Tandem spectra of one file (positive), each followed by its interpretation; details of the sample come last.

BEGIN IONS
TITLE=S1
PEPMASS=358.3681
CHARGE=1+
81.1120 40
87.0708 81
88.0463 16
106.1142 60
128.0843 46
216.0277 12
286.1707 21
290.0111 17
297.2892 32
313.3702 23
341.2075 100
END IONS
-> Tentative composition C22H48NO2+. Some main peaks are unassigned, so the spectrum may be mixed. Eluted at 1800 s.

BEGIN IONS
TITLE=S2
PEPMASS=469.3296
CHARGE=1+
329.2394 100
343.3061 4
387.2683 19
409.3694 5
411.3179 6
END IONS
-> Tentative composition C28H46NaO4+. This scan alone may not settle the call. Some main peaks are unassigned, so the spectrum may be mixed. Eluted at 1819 s.

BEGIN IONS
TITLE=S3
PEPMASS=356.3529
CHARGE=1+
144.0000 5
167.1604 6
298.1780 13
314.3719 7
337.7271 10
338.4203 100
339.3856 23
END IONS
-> Tentative composition C22H46NO2+. This scan alone may not settle the call. Some main peaks are unassigned, so the spectrum may be mixed. Eluted at 1814 s.

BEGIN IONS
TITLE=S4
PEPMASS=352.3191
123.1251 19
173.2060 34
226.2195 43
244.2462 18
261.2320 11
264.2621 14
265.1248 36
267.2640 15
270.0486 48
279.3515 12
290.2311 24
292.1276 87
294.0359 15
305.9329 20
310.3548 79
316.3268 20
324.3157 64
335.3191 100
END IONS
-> Tentative composition C20H43NNaO2+. This ion alone may not settle the call. Some main peaks are unassigned, so the spectrum may be mixed. Eluted at 1801 s.

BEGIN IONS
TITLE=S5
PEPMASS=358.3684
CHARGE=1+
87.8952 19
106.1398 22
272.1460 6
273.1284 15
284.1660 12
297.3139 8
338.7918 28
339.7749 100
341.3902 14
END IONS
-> Tentative composition C22H48NO2+. Some main peaks are unassigned, so the spectrum may be mixed. Eluted at 1819 s.

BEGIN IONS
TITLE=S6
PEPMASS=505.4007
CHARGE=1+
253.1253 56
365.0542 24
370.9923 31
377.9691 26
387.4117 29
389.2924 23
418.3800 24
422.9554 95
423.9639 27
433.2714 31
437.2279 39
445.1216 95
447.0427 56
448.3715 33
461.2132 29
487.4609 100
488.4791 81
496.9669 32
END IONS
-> Tentative composition C30H53N2O4+. This scan alone may not settle the call. Some main peaks are unassigned, so the spectrum may be mixed. Eluted at 1809 s.

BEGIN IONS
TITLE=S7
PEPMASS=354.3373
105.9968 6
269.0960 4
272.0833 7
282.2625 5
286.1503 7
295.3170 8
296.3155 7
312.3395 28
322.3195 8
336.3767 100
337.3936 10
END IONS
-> Tentative composition C22H44NO2+. Some main peaks are unassigned, so the spectrum may be mixed. Eluted at 1812 s.

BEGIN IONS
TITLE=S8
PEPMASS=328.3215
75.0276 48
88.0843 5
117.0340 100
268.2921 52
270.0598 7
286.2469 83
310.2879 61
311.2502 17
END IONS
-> The ion is C20H42NO2+. Some main peaks are unassigned, so the spectrum may be mixed. Eluted at 1806 s.

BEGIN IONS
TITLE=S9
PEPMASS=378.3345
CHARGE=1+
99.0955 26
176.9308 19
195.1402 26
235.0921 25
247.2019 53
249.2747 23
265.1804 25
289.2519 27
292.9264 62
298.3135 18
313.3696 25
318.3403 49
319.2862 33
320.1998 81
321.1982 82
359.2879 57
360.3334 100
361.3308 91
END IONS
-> The ion is C22H45NNaO2+. This ion alone may not settle the call. Some main peaks are unassigned, so the spectrum may be mixed. Eluted at 1794 s.

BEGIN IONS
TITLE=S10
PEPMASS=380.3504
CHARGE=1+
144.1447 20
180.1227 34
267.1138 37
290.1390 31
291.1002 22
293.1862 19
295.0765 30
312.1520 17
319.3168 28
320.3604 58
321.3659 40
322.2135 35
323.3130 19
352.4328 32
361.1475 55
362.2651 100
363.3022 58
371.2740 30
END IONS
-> Tentative composition C22H47NNaO2+. This ion alone may not settle the call. Some main peaks are unassigned, so the spectrum may be mixed. Eluted at 1820 s.

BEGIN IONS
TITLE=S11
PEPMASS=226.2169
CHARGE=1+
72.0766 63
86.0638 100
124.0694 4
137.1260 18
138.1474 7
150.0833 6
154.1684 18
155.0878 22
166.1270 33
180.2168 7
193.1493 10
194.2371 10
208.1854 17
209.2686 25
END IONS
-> Tentative composition C14H28NO+. This scan alone may not settle the call. Some main peaks are unassigned, so the spectrum may be mixed. Eluted at 1808 s.

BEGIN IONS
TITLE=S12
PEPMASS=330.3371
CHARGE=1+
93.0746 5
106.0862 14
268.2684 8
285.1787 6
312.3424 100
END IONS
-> The ion is C20H44NO2+. Some main peaks are unassigned, so the spectrum may be mixed. Eluted at 1805 s.

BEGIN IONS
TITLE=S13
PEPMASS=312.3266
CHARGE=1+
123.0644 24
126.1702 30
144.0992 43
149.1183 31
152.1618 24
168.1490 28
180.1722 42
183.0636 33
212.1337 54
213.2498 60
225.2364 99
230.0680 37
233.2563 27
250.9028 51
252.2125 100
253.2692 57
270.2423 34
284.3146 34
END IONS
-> Tentative composition C20H42NO+. This scan alone may not settle the call. Some main peaks are unassigned, so the spectrum may be mixed. Eluted at 1813 s.

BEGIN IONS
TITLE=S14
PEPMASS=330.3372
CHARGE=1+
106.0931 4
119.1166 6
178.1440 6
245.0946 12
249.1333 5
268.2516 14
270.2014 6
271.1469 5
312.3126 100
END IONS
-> Tentative composition C20H44NO2+. Some main peaks are unassigned, so the spectrum may be mixed. Eluted at 1814 s.

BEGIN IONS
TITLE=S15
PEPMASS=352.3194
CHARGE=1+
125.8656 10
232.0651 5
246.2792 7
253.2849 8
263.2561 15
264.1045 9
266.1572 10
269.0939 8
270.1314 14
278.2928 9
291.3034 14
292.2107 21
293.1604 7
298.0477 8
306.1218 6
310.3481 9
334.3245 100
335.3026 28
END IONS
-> Tentative composition C20H43NNaO2+. This ion alone may not settle the call. Some main peaks are unassigned, so the spectrum may be mixed. Eluted at 1819 s.

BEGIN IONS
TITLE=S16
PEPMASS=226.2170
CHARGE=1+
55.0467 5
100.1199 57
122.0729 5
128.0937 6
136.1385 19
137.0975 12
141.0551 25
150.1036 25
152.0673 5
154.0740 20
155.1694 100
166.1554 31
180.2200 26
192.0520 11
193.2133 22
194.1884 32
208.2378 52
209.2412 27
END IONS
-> Tentative composition C14H28NO+. This scan alone may not settle the call. Some main peaks are unassigned, so the spectrum may be mixed. Eluted at 1799 s.

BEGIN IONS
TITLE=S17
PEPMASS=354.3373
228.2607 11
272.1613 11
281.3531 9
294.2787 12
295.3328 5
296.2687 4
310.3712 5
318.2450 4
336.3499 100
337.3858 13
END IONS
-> Tentative composition C22H44NO2+. Some main peaks are unassigned, so the spectrum may be mixed. Eluted at 1804 s.

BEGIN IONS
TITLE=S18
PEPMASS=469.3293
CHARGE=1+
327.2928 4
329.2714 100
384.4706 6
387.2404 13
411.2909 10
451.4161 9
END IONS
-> Tentative composition C28H46NaO4+. This scan alone may not settle the call. Eluted at 1792 s.

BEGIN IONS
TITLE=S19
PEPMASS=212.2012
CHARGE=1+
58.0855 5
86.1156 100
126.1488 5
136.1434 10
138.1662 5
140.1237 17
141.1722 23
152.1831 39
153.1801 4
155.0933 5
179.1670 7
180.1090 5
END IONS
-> Tentative composition C13H26NO+. Some main peaks are unassigned, so the spectrum may be mixed. Eluted at 1798 s.

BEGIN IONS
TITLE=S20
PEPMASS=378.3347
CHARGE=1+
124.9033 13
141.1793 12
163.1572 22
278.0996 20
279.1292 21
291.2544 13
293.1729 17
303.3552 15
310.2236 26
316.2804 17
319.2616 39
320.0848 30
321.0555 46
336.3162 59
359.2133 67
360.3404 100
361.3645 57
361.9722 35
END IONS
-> The ion is C22H45NNaO2+. This ion alone may not settle the call. Some main peaks are unassigned, so the spectrum may be mixed. Eluted at 1812 s.

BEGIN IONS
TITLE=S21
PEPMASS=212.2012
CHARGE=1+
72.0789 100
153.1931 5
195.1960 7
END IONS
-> Tentative composition C13H26NO+. Some main peaks are unassigned, so the spectrum may be mixed. Eluted at 1816 s.

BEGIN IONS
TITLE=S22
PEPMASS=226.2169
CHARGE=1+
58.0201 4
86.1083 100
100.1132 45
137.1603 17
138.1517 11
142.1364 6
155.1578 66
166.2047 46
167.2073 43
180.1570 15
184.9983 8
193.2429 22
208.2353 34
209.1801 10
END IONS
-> Tentative composition C14H28NO+. Some main peaks are unassigned, so the spectrum may be mixed. Eluted at 1817 s.

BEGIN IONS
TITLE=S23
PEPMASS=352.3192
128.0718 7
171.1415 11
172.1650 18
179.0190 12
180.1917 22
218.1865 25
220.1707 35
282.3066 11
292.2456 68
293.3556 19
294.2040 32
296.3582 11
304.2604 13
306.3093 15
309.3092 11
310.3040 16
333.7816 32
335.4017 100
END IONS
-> Tentative composition C20H43NNaO2+. This ion alone may not settle the call. Some main peaks are unassigned, so the spectrum may be mixed. Eluted at 1792 s.

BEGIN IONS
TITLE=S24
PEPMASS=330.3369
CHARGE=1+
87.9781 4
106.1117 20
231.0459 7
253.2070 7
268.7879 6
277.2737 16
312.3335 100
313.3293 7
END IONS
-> Tentative composition C20H44NO2+. Some main peaks are unassigned, so the spectrum may be mixed. Eluted at 1787 s.

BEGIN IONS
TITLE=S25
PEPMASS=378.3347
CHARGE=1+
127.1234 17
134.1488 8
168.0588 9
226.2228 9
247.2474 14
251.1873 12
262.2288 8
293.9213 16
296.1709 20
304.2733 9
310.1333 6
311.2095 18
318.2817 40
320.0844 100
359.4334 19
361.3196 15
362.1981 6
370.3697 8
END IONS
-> The ion is C22H45NNaO2+. This ion alone may not settle the call. Some main peaks are unassigned, so the spectrum may be mixed. Eluted at 1803 s.

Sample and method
Source: Homo sapiens
MS platform: LTQ Orbitrap Velos
Time: 48 h
Treatment: viral protein NSP2 plasmid
Material: cells
Strain: HEK293T
Study: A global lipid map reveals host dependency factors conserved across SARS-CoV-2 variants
